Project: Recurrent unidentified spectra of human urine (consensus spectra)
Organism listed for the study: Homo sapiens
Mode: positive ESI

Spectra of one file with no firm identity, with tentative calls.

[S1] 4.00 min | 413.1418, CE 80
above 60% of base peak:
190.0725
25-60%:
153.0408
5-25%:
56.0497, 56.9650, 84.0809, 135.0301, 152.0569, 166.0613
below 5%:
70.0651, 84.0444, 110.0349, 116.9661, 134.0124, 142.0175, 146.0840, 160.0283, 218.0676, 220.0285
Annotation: Likely formula C15H20N6O8 ([M+H]+, ion C15H21N6O8+). Class: Purine nucleosides. This scan alone may not settle the call.
Annotated peaks: 218.0676 C9H8N5O2+; 190.0725 C8H8N5O+; 166.0613 C7H8N3O2+; 153.0408 C5H5N4O2+; 152.0569 C5H6N5O+; 135.0301 C5H3N4O+; 84.0809 C5H10N+; 56.0497 C3H6N+

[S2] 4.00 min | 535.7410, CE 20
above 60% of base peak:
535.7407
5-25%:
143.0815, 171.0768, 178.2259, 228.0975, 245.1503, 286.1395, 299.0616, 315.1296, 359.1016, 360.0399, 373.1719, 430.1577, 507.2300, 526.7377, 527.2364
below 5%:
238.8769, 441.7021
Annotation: Low-mass fragments fit 171.0768 C7H11N2O3+, 143.0815 C6H11N2O2+. Formula: undetermined. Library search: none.

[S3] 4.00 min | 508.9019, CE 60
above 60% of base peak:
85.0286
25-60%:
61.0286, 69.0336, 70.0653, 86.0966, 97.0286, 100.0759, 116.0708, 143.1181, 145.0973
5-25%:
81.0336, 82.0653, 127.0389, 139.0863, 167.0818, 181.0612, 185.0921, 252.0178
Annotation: Low-mass fragments fit 167.0818 C8H11N2O2+, 145.0973 C6H13N2O2+, 143.1181 C7H15N2O+, 127.0389 C6H7O3+, 116.0708 C5H10NO2+, 100.0759 C5H10NO+, 97.0286 C5H5O2+, 86.0966 C5H12N+, 85.0286 C4H5O2+, 82.0653 C5H8N+, 81.0336 C5H5O+, 70.0653 C4H8N+, 69.0336 C4H5O+, 61.0286 C2H5O2+. Formula: undetermined. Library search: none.

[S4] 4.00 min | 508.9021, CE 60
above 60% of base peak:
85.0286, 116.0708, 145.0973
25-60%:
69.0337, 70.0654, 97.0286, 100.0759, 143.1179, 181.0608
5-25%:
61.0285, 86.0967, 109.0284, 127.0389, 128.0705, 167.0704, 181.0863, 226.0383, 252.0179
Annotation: Low-mass fragments fit 145.0973 C6H13N2O2+, 143.1179 C7H15N2O+, 128.0705 C6H10NO2+, 127.0389 C6H7O3+, 116.0708 C5H10NO2+, 109.0284 C6H5O2+, 100.0759 C5H10NO+, 97.0286 C5H5O2+, 86.0967 C5H12N+, 85.0286 C4H5O2+, 70.0654 C4H8N+, 69.0337 C4H5O+, 61.0285 C2H5O2+. Formula: undetermined. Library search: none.

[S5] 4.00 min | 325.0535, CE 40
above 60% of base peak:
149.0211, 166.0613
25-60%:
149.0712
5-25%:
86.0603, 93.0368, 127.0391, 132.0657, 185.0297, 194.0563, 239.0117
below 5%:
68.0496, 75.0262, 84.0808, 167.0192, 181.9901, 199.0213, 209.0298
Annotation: Likely formula C12H14O9 ([M+Na]+, ion C12H14NaO9+). This scan alone may not settle the call.
Annotated peaks: 185.0297 C4H9O8+; 149.0211 C6H6NaO3+; 127.0391 C6H7O3+

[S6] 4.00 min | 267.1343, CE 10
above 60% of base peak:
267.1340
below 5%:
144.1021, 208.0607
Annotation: Ion formula C13H19N2O4+; adduct and structure open. This scan alone may not settle the call.
Annotated peaks: 267.1340 C13H19N2O4+ (precursor); 208.0607 C10H10NO4+; 144.1021 C7H14NO2+

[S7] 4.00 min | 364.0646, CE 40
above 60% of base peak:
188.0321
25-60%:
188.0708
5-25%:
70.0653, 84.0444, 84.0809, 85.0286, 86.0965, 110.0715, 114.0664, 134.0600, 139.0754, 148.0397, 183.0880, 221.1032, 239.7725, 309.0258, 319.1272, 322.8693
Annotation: Precursor loses C6H8O6 to 188.0321. Low-mass fragments fit 134.0600 C8H8NO+, 114.0664 C4H8N3O+, 110.0715 C5H8N3+, 86.0965 C5H12N+, 85.0286 C4H5O2+, 84.0809 C5H10N+, 84.0444 C4H6NO+, 70.0653 C4H8N+. Formula: undetermined. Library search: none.

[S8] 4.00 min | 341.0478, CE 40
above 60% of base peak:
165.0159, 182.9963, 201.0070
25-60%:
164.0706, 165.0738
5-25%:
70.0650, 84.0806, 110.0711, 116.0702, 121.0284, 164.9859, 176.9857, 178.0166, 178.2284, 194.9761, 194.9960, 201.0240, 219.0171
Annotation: Precursor loses C6H8O6 to 165.0159. Low-mass fragments fit 110.0711 C5H8N3+, 84.0806 C5H10N+, 70.0650 C4H8N+. Formula: undetermined. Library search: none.

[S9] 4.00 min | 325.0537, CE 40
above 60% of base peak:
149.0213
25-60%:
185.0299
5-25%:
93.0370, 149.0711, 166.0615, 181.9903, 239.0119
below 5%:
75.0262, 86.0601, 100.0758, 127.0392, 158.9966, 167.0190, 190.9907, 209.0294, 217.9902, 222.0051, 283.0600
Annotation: Likely formula C12H14O9 ([M+Na]+, ion C12H14NaO9+). This scan alone may not settle the call.
Annotated peaks: 209.0294 C6H9O8+; 185.0299 C4H9O8+; 167.0190 C4H7O7+; 149.0213 C6H6NaO3+

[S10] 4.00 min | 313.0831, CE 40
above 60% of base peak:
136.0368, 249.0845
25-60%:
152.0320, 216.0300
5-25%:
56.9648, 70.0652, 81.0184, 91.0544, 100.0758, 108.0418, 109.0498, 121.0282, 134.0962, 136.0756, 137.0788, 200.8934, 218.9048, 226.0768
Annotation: Likely formula C11H18N2O5S ([M+Na]+, ion C11H18N2NaO5S+). Class: Carboxylic acids and derivatives.
Annotated peaks: 249.0845 C10H14N2NaO4+; 226.0768 C10H14N2O2S+•; 216.0300 C6H11NNaO4S+; 152.0320 C5H7NNaO3+; 136.0756 C8H10NO+; 136.0368 C5H7NNaO2+; 134.0962 C9H12N+; 121.0282 C7H5O2+; 109.0498 C3H9O4+; 108.0418 C4H7NNaO+; 100.0758 C5H10NO+; 91.0544 C7H7+; 81.0184 CH5O4+; 70.0652 C4H8N+

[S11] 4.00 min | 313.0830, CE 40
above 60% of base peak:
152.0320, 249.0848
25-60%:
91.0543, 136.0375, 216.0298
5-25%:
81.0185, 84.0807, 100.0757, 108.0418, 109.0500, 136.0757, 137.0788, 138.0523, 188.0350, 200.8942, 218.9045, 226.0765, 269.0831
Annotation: Likely formula C11H18N2O5S ([M+Na]+, ion C11H18N2NaO5S+).
Annotated peaks: 249.0848 C10H14N2NaO4+; 226.0765 C10H14N2O2S+•; 216.0298 C6H11NNaO4S+; 188.0350 C5H11NNaO3S+; 152.0320 C5H7NNaO3+; 138.0523 C5H9NNaO2+; 136.0757 C8H10NO+; 136.0375 C5H7NNaO2+; 109.0500 C3H9O4+; 108.0418 C4H7NNaO+; 100.0757 C5H10NO+; 91.0543 C7H7+; 84.0807 C5H10N+; 81.0185 CH5O4+

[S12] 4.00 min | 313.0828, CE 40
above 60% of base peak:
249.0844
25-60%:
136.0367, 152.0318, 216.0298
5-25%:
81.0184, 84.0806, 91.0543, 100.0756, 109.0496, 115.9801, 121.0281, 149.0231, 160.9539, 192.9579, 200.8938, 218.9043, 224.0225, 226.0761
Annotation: Likely formula C11H18N2O5S ([M+Na]+, ion C11H18N2NaO5S+). Class: Carboxylic acids and derivatives.
Annotated peaks: 249.0844 C10H14N2NaO4+; 216.0298 C6H11NNaO4S+; 160.9539 C4HO5S+; 152.0318 C5H7NNaO3+; 149.0231 C8H5O3+; 136.0367 C5H7NNaO2+; 121.0281 C7H5O2+; 115.9801 C3H2NO2S+; 109.0496 C3H9O4+; 100.0756 C5H10NO+; 91.0543 C7H7+; 84.0806 C5H10N+; 81.0184 CH5O4+

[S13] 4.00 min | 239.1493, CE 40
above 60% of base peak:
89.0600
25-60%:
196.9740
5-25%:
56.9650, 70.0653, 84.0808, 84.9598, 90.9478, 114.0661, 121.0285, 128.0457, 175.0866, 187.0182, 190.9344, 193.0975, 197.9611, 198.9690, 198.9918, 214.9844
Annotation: Low-mass fragments fit 114.0661 C4H8N3O+, 89.0600 C4H9O2+, 84.0808 C5H10N+, 70.0653 C4H8N+. Formula: undetermined. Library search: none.

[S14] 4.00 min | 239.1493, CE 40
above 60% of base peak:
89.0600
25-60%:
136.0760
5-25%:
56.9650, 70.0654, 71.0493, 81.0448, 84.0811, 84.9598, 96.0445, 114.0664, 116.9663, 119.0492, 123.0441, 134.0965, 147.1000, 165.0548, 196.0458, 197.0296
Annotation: Low-mass fragments fit 136.0760 C8H10NO+, 134.0965 C9H12N+, 114.0664 C4H8N3O+, 96.0445 C5H6NO+, 89.0600 C4H9O2+, 84.0811 C5H10N+, 81.0448 C4H5N2+, 70.0654 C4H8N+. Formula: undetermined. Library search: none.

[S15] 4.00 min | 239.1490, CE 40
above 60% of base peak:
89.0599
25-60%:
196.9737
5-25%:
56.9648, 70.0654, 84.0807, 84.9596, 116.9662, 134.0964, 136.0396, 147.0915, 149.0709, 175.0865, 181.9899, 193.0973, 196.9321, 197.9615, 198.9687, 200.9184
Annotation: Low-mass fragments fit 149.0709 C8H9N2O+, 147.0915 C9H11N2+, 134.0964 C9H12N+, 89.0599 C4H9O2+, 84.0807 C5H10N+, 70.0654 C4H8N+. Formula: undetermined. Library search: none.
